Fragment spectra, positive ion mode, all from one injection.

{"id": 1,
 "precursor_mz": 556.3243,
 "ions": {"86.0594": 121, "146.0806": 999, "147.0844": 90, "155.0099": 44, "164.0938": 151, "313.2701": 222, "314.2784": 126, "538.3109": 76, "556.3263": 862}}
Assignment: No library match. No formula scored well. Small ions: 146.0806 C6H12NO3+, 86.0594 C4H8NO+. Retention 347 s.

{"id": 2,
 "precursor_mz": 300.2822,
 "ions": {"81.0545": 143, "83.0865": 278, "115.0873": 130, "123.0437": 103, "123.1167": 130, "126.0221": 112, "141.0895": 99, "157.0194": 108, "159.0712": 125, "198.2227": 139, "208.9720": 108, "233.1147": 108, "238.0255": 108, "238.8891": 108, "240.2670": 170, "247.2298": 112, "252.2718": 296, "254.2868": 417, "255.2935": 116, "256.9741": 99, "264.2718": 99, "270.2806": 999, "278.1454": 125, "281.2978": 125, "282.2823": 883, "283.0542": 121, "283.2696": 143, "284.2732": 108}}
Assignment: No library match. No formula scored well. Retention 361 s.

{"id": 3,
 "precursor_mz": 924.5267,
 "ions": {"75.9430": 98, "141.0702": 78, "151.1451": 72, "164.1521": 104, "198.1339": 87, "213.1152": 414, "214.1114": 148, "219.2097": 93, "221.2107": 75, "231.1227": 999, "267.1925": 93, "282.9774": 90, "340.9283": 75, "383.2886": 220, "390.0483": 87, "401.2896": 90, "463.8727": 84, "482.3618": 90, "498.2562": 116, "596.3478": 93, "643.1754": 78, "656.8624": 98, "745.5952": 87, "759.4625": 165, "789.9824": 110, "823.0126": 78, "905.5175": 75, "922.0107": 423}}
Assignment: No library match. No formula scored well. Small ions: 141.0702 C11H9+. Retention 392 s.

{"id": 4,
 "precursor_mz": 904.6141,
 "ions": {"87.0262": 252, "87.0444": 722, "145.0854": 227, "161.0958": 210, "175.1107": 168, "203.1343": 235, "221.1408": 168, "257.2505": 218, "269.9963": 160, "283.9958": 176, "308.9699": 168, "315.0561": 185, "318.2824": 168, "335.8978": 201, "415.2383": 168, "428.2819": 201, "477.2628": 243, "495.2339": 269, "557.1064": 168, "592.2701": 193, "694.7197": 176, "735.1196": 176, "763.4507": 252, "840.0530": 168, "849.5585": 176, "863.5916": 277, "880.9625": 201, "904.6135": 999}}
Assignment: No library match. No formula scored well. Small ions: 145.0854 C7H13O3+, 87.0444 C4H7O2+. Retention 418 s.

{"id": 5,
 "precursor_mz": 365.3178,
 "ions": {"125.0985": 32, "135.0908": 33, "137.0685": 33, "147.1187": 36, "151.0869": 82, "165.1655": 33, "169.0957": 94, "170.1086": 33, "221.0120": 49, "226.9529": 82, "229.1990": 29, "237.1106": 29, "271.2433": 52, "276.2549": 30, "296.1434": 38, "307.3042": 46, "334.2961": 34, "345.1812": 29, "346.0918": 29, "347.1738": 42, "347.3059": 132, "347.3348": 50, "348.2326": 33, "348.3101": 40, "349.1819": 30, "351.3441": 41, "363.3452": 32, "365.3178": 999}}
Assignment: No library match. No formula scored well. Losses from the precursor: H2O to 347.3059. Small ions: 135.0908 C8H11N2+. Retention 437 s.

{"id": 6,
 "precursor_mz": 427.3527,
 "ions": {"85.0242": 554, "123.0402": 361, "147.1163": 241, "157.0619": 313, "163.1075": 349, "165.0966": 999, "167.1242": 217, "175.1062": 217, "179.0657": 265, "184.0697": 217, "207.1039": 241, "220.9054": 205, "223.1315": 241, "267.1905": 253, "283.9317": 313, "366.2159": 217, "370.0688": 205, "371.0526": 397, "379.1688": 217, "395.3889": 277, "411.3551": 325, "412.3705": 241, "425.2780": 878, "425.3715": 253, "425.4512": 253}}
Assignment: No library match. No formula scored well. Small ions: 163.1075 C6H15N2O3+, 147.1163 C11H15+. Retention 441 s.

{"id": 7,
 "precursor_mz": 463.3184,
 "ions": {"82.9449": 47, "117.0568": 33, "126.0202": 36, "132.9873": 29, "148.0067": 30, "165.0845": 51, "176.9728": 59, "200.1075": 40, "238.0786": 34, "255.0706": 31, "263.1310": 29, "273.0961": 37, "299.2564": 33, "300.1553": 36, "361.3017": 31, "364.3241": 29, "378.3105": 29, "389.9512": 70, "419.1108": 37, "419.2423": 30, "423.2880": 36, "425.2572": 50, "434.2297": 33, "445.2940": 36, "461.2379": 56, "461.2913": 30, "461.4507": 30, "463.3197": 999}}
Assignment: The ion is C29H44NaO3+. This ion alone may not settle the call. Retention 484 s.

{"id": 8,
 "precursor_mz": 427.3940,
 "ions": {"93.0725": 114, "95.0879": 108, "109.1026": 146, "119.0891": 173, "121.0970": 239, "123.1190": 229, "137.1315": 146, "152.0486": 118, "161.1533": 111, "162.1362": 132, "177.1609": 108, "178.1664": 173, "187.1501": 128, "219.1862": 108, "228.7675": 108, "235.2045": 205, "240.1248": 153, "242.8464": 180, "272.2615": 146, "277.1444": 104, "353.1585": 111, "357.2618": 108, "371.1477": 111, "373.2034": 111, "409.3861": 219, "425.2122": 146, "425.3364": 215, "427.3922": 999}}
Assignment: Tentative composition C30H51O+. Retention 517 s.

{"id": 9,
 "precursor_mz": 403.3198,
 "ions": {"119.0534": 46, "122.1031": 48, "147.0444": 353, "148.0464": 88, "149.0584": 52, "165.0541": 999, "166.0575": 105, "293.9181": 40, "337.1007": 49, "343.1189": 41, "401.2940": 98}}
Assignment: Likely formula C26H42O3 ([M+H]+, ion C26H43O3+). This scan alone may not settle the call. Retention 520 s.
Peak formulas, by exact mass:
- 147.0444 C9H7O2+
- 165.0541 C9H9O3+

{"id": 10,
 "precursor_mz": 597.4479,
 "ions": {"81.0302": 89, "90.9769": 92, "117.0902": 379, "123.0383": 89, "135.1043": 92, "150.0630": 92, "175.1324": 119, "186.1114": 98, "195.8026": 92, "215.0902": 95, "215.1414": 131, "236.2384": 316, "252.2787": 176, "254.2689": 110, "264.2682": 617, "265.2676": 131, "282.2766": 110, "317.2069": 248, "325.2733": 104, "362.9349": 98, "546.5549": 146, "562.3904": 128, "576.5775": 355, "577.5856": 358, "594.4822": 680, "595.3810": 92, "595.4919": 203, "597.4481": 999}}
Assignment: Tentative composition C36H62NaO5+. This ion alone may not settle the call. Much of the strong signal is not assigned to this ion. Retention 540 s.

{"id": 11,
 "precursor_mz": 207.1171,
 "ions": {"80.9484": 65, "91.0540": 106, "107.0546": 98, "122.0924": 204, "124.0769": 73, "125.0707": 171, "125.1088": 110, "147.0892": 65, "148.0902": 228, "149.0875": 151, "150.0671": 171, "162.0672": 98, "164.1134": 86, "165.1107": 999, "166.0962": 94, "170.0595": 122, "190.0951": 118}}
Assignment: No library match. No formula scored well. Retention 548 s.

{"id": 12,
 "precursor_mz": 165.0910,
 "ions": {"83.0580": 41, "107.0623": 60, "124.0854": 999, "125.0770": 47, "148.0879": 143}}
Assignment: Tentative composition C10H13O2+. This spectrum alone may not be enough to confirm it. Much of the strong signal is not assigned to this ion. Retention 556 s.

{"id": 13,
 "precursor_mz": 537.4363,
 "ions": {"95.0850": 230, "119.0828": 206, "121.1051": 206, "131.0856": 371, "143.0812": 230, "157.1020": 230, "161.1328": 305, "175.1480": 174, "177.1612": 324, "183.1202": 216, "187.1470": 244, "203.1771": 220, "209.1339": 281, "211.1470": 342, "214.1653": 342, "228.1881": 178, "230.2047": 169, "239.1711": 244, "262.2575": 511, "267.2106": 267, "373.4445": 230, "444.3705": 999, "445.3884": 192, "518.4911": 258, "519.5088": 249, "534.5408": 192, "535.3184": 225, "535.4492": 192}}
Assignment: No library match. No formula scored well. Small ions: 161.1328 C12H17+, 143.0812 C6H11N2O2+, 131.0856 C10H11+, 95.0850 C7H11+. Retention 558 s.

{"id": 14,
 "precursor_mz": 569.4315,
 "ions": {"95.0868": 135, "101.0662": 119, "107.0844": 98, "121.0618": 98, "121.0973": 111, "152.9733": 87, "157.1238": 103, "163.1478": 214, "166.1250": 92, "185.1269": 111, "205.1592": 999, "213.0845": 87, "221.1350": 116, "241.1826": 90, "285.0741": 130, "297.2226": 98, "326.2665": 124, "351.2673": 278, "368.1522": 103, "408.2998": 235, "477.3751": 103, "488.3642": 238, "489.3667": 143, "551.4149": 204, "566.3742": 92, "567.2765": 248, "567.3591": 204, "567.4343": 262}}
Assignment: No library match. No formula scored well. Small ions: 163.1478 C12H19+, 121.0973 C4H13N2O2+. Retention 582 s.

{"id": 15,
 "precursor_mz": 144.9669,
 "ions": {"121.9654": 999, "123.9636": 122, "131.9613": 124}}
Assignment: Reads as inorganic or metal-containing ion. Retention 599 s.

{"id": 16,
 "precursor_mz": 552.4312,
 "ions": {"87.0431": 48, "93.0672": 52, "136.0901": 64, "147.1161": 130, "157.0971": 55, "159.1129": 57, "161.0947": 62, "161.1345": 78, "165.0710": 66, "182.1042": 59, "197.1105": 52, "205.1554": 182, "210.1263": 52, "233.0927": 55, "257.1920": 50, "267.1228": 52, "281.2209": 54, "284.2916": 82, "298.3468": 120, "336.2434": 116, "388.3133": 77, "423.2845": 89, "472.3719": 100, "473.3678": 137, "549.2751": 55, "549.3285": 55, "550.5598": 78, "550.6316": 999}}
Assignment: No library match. No formula scored well. Small ions: 159.1129 C7H15N2O2+, 157.0971 C7H13N2O2+, 147.1161 C11H15+. Retention 624 s.

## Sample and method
Organism: Homo sapiens
Acquired on: impact
Material: feces
Method: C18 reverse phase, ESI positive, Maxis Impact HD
Clinical group: healthy
Time: day 12
Extract: ethanol-water (9:1)
Title: Malawi Legume Study
Keywords: Stool, metabolomics
